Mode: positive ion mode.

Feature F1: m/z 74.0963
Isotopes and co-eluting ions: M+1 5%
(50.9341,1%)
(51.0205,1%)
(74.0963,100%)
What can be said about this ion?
The ion is C4H12N+. Possibly formed in the source. tR 1.5 min. Collision energy 40.

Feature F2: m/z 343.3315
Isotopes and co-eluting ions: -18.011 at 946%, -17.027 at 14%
(55.0545,10%) (C4H7+)
(57.0335,6%) (C3H5O+)
(57.0701,23%) (C4H9+)
(67.0544,6%) (C5H7+)
(69.0699,19%) (C5H9+)
(71.0855,13%) (C5H11+)
(72.0892,6%)
(73.0465,8%)
(81.0697,23%) (C6H9+)
(83.0858,13%) (C6H11+)
(85.1008,5%) (C6H13+)
(91.0575,6%)
(95.0854,22%) (C7H11+)
(96.0887,7%)
(97.1012,12%) (C7H13+)
(105.0336,12%)
(109.1012,14%) (C8H13+)
(111.1169,10%) (C8H15+)
(118.0254,5%)
(121.1021,6%)
(123.1168,14%) (C9H15+)
(135.1169,6%) (C10H15+)
(163.0752,9%)
(175.1495,7%)
(189.1650,5%)
(199.1691,5%) (C12H23O2+)
(202.1070,8%)
(240.2323,9%) (C15H30NO+)
(243.0987,5%)
(243.1475,9%)
(245.2248,8%)
(263.2367,9%)
(281.2470,14%)
(298.2737,100%) (C18H36NO2+ (loss of C2H7N))
(299.2559,23%)
(304.2716,7%)
Identity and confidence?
Tentative composition C20H43N2O2+. The call may need more than this one scan. (p = 0.79). tR 1.4 min. Collision energy 40.
Chance of each structure for C10H21NO [2M+H]+: N-octylacetamide, CCCCCCCCNC(C)=O (30%) | N-(6-methylheptyl)acetamide, CC(=O)NCCCCCC(C)C (9%) | CCC(C)CCCCNC(C)=O (in silico) (4%) | not listed (57%)

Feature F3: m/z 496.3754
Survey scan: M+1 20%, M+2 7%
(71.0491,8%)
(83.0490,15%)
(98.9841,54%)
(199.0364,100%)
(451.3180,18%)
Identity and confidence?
Formula candidates: C25H55NO6P+ (score 0.86, explains 97%); C30H51NNaO3+ (score 0.10, explains 97%). If right, neutral C25H54NO6P, [M+H]+. Assuming C25H55NO6P+: peaks explained: 451.3180 C23H48O6P+, 199.0364 C5H12O6P+, 98.9841 H4O4P+, 83.0490 C5H7O+, 71.0491 C4H7O+. Mass differences fit C2H7N to 451.3180. tR 1.4 min. Collision energy 40.

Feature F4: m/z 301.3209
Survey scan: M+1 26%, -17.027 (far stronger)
(57.0700,4%) (C4H9+)
(73.0465,7%)
(81.0695,4%) (C6H9+)
(88.0753,8%) (C4H10NO+)
(102.0913,9%) (C5H12NO+)
(267.0168,5%)
(268.9959,19%)
(283.0486,9%)
(284.2942,100%) (C18H38NO+ (loss of NH3))
(285.0290,15%)
Best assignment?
C18H41N2O+; most likely C18H37NO as [M+NH4]+. No structure assigned. (p = 0.83). tR 1.4 min. Collision energy 40.

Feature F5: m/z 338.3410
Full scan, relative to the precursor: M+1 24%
(55.0544,15%) (C4H7+)
(57.0699,16%) (C4H9+)
(67.0540,9%) (C5H7+)
(69.0698,21%) (C5H9+)
(71.0854,9%) (C5H11+)
(72.0803,4%) (C4H10N+)
(79.0539,4%) (C6H7+)
(81.0699,14%) (C6H9+)
(83.0853,23%) (C6H11+)
(85.1007,6%) (C6H13+)
(86.0600,3%) (C4H8NO+)
(93.0696,6%) (C7H9+)
(95.0854,14%) (C7H11+)
(97.0644,7%) (C6H9O+)
(97.1011,21%) (C7H13+)
(100.0755,9%) (C5H10NO+)
(107.0853,8%) (C8H11+)
(109.1007,10%) (C8H13+)
(111.0800,8%) (C7H11O+)
(111.1164,8%) (C8H15+)
(114.0910,5%) (C6H12NO+)
(121.1009,5%) (C9H13+)
(123.1165,6%) (C9H15+)
(135.1160,8%) (C10H15+)
(139.1115,3%) (C9H15O+)
(142.1218,3%) (C8H16NO+)
(149.1320,6%) (C11H17+)
(229.0718,5%)
(229.9701,3%)
(266.9986,6%)
(283.0309,6%)
(299.0613,29%)
(303.3049,12%) (C22H39+ (loss of H2O + NH3))
(304.2939,4%)
(321.3151,17%) (C22H41O+ (loss of NH3))
(338.3410,100%) (precursor)
Which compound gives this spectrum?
The ion is C22H44NO+. Likely class: Fatty Acyls. (p = 1.00). tR 1.4 min. Collision energy 40.

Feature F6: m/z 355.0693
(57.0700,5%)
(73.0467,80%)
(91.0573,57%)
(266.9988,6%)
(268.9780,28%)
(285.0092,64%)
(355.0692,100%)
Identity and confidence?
Likely siloxane background ion. (p = 0.95). tR 1.4 min. Collision energy 40.

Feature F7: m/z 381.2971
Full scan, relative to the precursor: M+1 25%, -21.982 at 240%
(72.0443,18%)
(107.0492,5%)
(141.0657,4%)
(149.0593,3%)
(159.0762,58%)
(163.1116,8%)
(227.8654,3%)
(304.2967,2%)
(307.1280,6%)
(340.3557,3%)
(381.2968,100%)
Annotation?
The ion is C21H42NaO4+. This ion alone may not settle the call. tR 1.4 min. Collision energy 40.

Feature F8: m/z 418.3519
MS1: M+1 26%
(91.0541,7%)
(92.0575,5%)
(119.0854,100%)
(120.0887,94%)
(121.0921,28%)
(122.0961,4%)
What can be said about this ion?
By mass alone: 119.0854 C9H11+, 91.0541 C7H7+. tR 1.4 min. Collision energy 40.

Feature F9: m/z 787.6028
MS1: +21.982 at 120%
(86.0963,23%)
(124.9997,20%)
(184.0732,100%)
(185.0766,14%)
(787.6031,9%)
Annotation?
The ion is C44H85NO8P+. Likely class: Glycerophospholipids. What was isolated is the M+1 isotope of that ion. (p = 0.98). tR 1.4 min. Collision energy 40.

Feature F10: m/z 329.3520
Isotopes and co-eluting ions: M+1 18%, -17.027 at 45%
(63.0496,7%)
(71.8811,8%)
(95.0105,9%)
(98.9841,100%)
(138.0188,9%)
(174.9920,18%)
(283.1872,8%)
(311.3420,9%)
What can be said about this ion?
Tentative composition C20H45N2O+. This ion alone may not settle the call. Some main peaks are unassigned, so the spectrum may be mixed. tR 1.4 min. Collision energy 40.

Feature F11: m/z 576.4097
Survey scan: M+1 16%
(57.0701,54%) (C4H9+)
(70.9107,5%)
(87.0438,17%) (C4H7O2+)
(89.0596,100%) (C4H9O2+)
(93.0700,10%) (C7H9+)
(118.0775,10%)
(119.0495,7%) (C8H7O+)
(119.0854,45%) (C9H11+)
(121.0647,42%) (C8H9O+)
(133.0648,6%) (C9H9O+)
(133.0857,66%) (C6H13O3+)
(147.0798,17%) (C10H11O+)
(165.0905,15%) (C10H13O2+)
(177.1125,29%) (C8H17O4+)
(209.1170,10%) (C12H17O3+)
(231.2583,12%)
(233.1904,32%) (C16H25O+)
(277.2148,31%)
(321.2416,9%)
(359.2020,8%)
(447.2568,26%) (C22H39O9+)
(559.3826,83%) (C30H55O9+ (loss of NH3))
(576.4156,40%) (precursor)
Which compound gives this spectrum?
Tentatively Anapoe-X-114, CC(C)(C)CC(C)(C)c1ccc(OCCOCCOCCOCCOCCOCCOCCOCCO)cc1 (C30H54O9, [M+NH4]+). (p = 0.52). tR 1.5 min. Collision energy 40.
Chance of each structure for C30H54O9 [M+NH4]+: Anapoe-X-114, CC(C)(C)CC(C)(C)c1ccc(OCCOCCOCCOCCOCCOCCOCCOCCO)cc1 (52%) | CCCCCCCCc1ccc(OCCOCCOCCOCCOCCOCCOCCOCCO)cc1 (11%) | not listed (37%)

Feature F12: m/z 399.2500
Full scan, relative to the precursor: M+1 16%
(55.0544,15%) (C4H7+)
(57.0700,44%) (C4H9+)
(59.0493,5%) (C3H7O+)
(83.0854,18%) (C6H11+)
(98.9841,15%) (H4O4P+)
(101.0960,39%) (C6H13O+)
(119.0857,5%) (C9H11+)
(143.0105,9%) (C2H8O5P+)
(199.0726,100%) (C6H16O5P+)
(225.0876,4%) (C8H18O5P+)
(230.0108,10%)
(243.1000,6%)
(299.1612,66%) (C12H28O6P+)
(304.3038,4%)
(399.2506,15%) (precursor)
Which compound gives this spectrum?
Tentatively Tri(butoxyethyl)phosphate, CCCCOCCOP(=O)(OCCOCCCC)OCCOCCCC (C18H39O7P, [M+H]+). Likely class: Organic phosphoric acids and derivatives. (p = 0.64). tR 1.4 min. Collision energy 40.
Chance of each structure for C18H39O7P [M+H]+: Tri(butoxyethyl)phosphate, CCCCOCCOP(=O)(OCCOCCCC)OCCOCCCC (64%) | not listed (36%)

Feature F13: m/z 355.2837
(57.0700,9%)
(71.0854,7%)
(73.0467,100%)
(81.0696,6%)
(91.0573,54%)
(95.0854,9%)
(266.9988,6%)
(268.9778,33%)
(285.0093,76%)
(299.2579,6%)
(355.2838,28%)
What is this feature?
Likely siloxane background ion. (p = 0.95) The spectrum may be mixed. tR 1.4 min. Collision energy 40.

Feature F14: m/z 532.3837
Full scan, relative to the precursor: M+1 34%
(57.0700,37%) (C4H9+)
(82.0651,8%)
(87.0440,5%) (C4H7O2+)
(89.0596,55%)
(91.0544,11%) (C7H7+)
(92.0576,4%)
(93.0697,8%) (C7H9+)
(98.0962,5%)
(110.0597,17%)
(118.0778,4%)
(119.0854,100%) (C9H11+)
(120.0888,33%)
(121.0647,31%) (C8H9O+)
(133.0650,11%) (C9H9O+)
(133.0857,39%)
(135.0803,4%) (C9H11O+)
(147.0801,9%) (C10H11O+)
(149.0955,5%) (C10H13O+)
(159.0766,6%)
(165.0911,13%) (C10H13O2+)
(174.1494,6%) (C9H20NO2+)
(177.1120,21%)
(209.1170,8%) (C12H17O3+)
(221.1388,4%)
(227.1150,15%) (C11H17NO4+•)
(227.1415,5%)
(233.1904,18%) (C16H25O+)
(264.0621,5%)
(277.2155,21%) (C18H29O2+)
(304.3033,7%)
(321.2421,9%)
(403.2328,38%) (C20H35O8+)
(515.3579,61%) (C28H51O8+ (loss of NH3))
(532.3801,19%) (precursor)
Best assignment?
[M+NH4]+ of C28H50O8, probably CC(C)(C)CC(C)(C)c1ccc(OCCOCCOCCOCCOCCOCCOCCO)cc1. Likely class: Benzene and substituted derivatives. (p = 0.74). tR 1.5 min. Collision energy 40.
Chance of each structure for C28H50O8 [M+NH4]+: CC(C)(C)CC(C)(C)c1ccc(OCCOCCOCCOCCOCCOCCOCCO)cc1 (74%) | not listed (26%)

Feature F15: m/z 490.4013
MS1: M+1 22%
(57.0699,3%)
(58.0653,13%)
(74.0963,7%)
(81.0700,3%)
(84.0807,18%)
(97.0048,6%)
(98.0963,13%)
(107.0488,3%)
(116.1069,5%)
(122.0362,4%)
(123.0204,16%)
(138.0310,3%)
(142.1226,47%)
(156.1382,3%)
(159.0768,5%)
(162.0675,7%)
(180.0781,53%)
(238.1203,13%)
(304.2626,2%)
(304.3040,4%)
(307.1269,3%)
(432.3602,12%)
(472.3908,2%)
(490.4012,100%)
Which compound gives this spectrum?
Formula candidates: C27H57NO4P+ (score 0.77, explains 90%); C29H52N3O3+ (score 0.09, explains 78%). If right, neutral C27H56NO4P, [M+H]+. Assuming C27H57NO4P+: fragment formulas: 472.3908 C27H55NO3P+, 432.3602 C24H51NO3P+, 238.1203 C9H21NO4P+, 180.0781 C6H15NO3P+, 156.1382 C9H18NO+, 142.1226 C8H16NO+, 138.0310 C3H9NO3P+, 123.0204 C3H8O3P+, 116.1069 C6H14NO+, 107.0488 C7H7O+, 98.0963 C6H12N+, 97.0048 CH6O3P+, 84.0807 C5H10N+, 81.0700 C6H9+, 74.0963 C4H12N+, 58.0653 C3H8N+, 57.0699 C4H9+. tR 1.4 min. Collision energy 40.

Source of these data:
Instrument: Thermo Q Exactive HF-X Orbitrap
Run type: pooled QC
Method: data-dependent MS/MS, positive mode
Sample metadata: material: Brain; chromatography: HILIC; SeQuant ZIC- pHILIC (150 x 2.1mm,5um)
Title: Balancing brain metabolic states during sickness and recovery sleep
